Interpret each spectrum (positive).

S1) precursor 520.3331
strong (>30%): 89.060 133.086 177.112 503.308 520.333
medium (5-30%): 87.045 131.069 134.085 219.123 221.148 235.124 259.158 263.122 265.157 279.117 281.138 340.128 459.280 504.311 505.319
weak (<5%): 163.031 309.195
Likely undecaethylene glycol, OCCOCCOCCOCCOCCOCCOCCOCCOCCOCCOCCO (C22H46O12, [M+NH4]+). Estimated probability 0.82. It comes off at 3.2 min.
Peak formulas, by exact mass: m/z 87.045 C4H7O2+; m/z 89.060 C4H9O2+; m/z 133.086 C6H13O3+; m/z 177.112 C8H17O4+; m/z 219.123 C10H19O5+; m/z 265.157 C19H21O+; m/z 281.138 C15H21O5+; m/z 459.280 C20H43O11+ (loss of C2H7NO); m/z 503.308 C22H47O12+ (loss of NH3); m/z 520.333 C22H50NO12+ precursor
Ranked candidates for C22H46O12 [M+NH4]+: undecaethylene glycol, OCCOCCOCCOCCOCCOCCOCCOCCOCCOCCOCCO 0.82; something else 0.18

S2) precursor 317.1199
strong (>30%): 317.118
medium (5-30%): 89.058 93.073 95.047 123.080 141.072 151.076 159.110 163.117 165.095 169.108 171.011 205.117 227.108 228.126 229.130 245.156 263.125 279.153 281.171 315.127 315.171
Unassigned. It comes off at 3.1 min.

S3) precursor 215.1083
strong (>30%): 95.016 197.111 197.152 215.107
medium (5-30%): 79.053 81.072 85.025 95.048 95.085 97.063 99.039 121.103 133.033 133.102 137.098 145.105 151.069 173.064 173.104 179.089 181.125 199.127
Fragments with one fitting formula: 133.102 C10H13+, 95.085 C7H11+. It comes off at 3.1 min.

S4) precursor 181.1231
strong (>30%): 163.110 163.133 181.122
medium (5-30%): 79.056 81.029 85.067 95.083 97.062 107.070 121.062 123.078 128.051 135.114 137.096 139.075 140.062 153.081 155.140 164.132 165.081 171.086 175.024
Best ion formula, uncertain: C11H17O2+. It comes off at 3.3 min.

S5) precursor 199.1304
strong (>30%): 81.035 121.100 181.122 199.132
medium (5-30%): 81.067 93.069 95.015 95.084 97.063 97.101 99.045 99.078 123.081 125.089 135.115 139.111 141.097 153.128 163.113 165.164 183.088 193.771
Mass differences fit CH2O2 + H2O to 135.115. Fragments with one fitting formula: 123.081 C8H11O+, 121.100 C9H13+. It comes off at 3.0 min.

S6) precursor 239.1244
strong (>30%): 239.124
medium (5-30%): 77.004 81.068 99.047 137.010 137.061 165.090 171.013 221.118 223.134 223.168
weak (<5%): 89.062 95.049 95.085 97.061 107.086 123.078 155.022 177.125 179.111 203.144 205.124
Best ion formula, uncertain: C11H20NaO4+. The call may need more than this one scan. It comes off at 3.3 min.

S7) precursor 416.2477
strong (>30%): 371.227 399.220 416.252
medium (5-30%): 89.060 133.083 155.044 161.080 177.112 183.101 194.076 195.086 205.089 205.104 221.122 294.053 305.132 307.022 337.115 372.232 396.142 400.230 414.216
Likely formula C17H34O10 ([M+NH4]+, ion C17H38NO10+). A better scan would help confirm this. Estimated probability 0.74. It comes off at 3.2 min.
Peak formulas, by exact mass: m/z 89.060 C4H9O2+; m/z 161.080 C7H13O4+; m/z 177.112 C8H17O4+; m/z 183.101 C10H15O3+; m/z 195.086 C7H15O6+; m/z 371.227 C16H35O9+ (loss of CH3NO); m/z 399.220 C17H35O10+ (loss of NH3); m/z 416.252 C17H38NO10+ precursor
Ranked candidates for C17H34O10 [M+NH4]+: O=COCCOCCOCCOCCOCCOCCOCCOCCO (in silico) 0.14; something else 0.86

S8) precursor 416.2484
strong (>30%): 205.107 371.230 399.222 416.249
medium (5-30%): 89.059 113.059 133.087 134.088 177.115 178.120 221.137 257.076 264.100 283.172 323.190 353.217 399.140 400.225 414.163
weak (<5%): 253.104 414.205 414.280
Best ion formula, uncertain: C17H38NO10+. Estimated probability 0.79. It comes off at 3.2 min.
Peak formulas, by exact mass: m/z 89.059 C4H9O2+; m/z 113.059 C6H9O2+; m/z 177.115 C11H15NO+•; m/z 205.107 C9H17O5+; m/z 221.137 C10H21O5+; m/z 353.217 C16H33O8+ (loss of CH5NO2); m/z 399.222 C17H35O10+ (loss of NH3); m/z 416.249 C17H38NO10+ precursor

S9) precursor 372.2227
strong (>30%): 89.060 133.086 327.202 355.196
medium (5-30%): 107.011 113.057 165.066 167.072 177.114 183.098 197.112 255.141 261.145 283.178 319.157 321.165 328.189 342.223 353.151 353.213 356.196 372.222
The ion is C15H34NO9+. A better scan would help confirm this. Estimated probability 0.95. It comes off at 3.1 min.
Peak formulas, by exact mass: m/z 89.060 C4H9O2+; m/z 133.086 C6H13O3+; m/z 167.072 C12H9N+•; m/z 177.114 C11H15NO+•; m/z 327.202 C14H31O8+ (loss of CH3NO); m/z 355.196 C15H31O9+ (loss of NH3); m/z 372.222 C15H34NO9+ precursor

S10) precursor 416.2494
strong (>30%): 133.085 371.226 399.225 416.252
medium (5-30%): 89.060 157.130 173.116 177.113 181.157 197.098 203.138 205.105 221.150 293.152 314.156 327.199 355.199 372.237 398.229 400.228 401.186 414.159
Likely formula C17H34O10 ([M+NH4]+, ion C17H38NO10+). Estimated probability 0.75. It comes off at 3.2 min.
Peak formulas, by exact mass: m/z 89.060 C4H9O2+; m/z 133.085 C6H13O3+; m/z 173.116 C9H17O3+; m/z 177.113 C8H17O4+; m/z 181.157 C12H21O+; m/z 205.105 C9H17O5+; m/z 327.199 C14H31O8+ (loss of C3H7NO2); m/z 371.226 C16H35O9+ (loss of CH3NO); m/z 416.252 C17H38NO10+ precursor
Ranked candidates for C17H34O10 [M+NH4]+: O=COCCOCCOCCOCCOCCOCCOCCOCCO (in silico) 0.19; something else 0.81

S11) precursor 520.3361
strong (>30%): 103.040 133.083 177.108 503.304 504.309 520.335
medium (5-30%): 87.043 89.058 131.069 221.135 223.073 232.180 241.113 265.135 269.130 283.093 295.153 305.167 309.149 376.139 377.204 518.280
The ion is C22H50NO12+. A better scan would help confirm this. It comes off at 3.2 min.

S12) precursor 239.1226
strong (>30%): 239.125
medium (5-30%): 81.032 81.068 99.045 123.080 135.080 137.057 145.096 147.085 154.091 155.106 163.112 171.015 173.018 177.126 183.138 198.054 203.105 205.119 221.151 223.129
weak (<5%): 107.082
Fragments with one fitting formula: 163.112 C11H15O+, 145.096 C6H13N2O2+. It comes off at 3.0 min.

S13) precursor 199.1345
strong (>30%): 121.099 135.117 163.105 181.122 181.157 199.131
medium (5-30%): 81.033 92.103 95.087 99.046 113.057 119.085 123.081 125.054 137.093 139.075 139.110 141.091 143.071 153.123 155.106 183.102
Mass differences fit C4H8 to 143.071, CH2O2 + H2O to 135.117. Fragments with one fitting formula: 141.091 C8H13O2+, 135.117 C10H15+, 123.081 C8H11O+. It comes off at 3.1 min.

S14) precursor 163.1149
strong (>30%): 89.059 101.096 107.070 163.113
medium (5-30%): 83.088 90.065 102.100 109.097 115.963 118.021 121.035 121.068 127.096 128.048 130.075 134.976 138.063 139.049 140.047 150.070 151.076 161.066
Fragments with one fitting formula: 101.096 C6H13O+. It comes off at 3.3 min.

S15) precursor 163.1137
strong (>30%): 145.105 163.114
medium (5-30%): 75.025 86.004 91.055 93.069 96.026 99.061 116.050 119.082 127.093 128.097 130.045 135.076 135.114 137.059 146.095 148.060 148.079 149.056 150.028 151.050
Mass differences fit 2 H2O to 127.093. Fragments with one fitting formula: 91.055 C7H7+. Commonly read as 91.055 (benzyl or tropylium), though other structures fit. It comes off at 3.2 min.

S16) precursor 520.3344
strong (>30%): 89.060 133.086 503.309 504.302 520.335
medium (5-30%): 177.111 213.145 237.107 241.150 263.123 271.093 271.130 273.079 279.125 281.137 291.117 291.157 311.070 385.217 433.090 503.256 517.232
Best ion formula, uncertain: C22H50NO12+. It comes off at 3.1 min.

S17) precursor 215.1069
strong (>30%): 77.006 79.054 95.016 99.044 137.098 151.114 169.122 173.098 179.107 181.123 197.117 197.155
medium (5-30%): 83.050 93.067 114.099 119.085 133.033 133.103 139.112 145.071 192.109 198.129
Fragments with one fitting formula: 119.085 C9H11+, 83.050 C5H7O+, 79.054 C6H7+. It comes off at 3.2 min.

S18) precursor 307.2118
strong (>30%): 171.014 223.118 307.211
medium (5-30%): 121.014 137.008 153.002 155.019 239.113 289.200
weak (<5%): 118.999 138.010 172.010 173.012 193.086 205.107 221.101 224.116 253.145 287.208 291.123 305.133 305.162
Mass differences fit H2O to 289.200. It comes off at 3.2 min.

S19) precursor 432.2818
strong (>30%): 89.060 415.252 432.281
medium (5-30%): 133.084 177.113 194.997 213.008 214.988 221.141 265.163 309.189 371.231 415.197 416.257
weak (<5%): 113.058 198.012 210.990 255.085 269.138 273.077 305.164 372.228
Best ion formula, uncertain: C18H42NO10+. The call may need more than this one scan. Estimated probability 0.56. It comes off at 3.0 min.
Peak formulas, by exact mass: m/z 89.060 C4H9O2+; m/z 415.252 C18H39O10+ (loss of NH3); m/z 432.281 C18H42NO10+ precursor
Ranked candidates for C18H38O10 [M+NH4]+: Nonaethylene glycol, OCCOCCOCCOCCOCCOCCOCCOCCOCCO 0.41; something else 0.59

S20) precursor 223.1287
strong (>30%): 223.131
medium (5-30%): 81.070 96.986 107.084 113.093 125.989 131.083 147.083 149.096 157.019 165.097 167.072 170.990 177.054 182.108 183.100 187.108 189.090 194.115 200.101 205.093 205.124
Mass differences fit 2 H2O to 187.108. Fragments with one fitting formula: 81.070 C6H9+. It comes off at 3.1 min.

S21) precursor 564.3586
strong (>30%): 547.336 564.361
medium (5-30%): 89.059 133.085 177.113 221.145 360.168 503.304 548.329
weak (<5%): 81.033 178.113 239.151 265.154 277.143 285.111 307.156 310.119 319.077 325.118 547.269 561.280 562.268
Best ion formula, uncertain: C24H54NO13+. It comes off at 3.3 min.

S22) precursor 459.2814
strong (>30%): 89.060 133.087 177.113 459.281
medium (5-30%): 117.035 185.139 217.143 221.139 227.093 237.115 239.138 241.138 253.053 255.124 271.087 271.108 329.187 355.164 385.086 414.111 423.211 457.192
Likely decaethylene glycol, OCCOCCOCCOCCOCCOCCOCCOCCOCCOCCO (C20H42O11, [M+H]+). Class: Organooxygen compounds. Estimated probability 0.83. It comes off at 3.1 min.
Peak formulas, by exact mass: m/z 89.060 C4H9O2+; m/z 133.087 C6H13O3+; m/z 217.143 C11H21O4+; m/z 459.281 C20H43O11+ precursor
Ranked candidates for C20H42O11 [M+H]+: decaethylene glycol, OCCOCCOCCOCCOCCOCCOCCOCCOCCOCCO 0.83; something else 0.17

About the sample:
Acquired on: maXis
Study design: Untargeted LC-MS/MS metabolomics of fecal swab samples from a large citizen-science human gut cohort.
Sample metadata: run type: blank
Dataset: AmericanGut3K dataset
Keywords: Fecal
Repository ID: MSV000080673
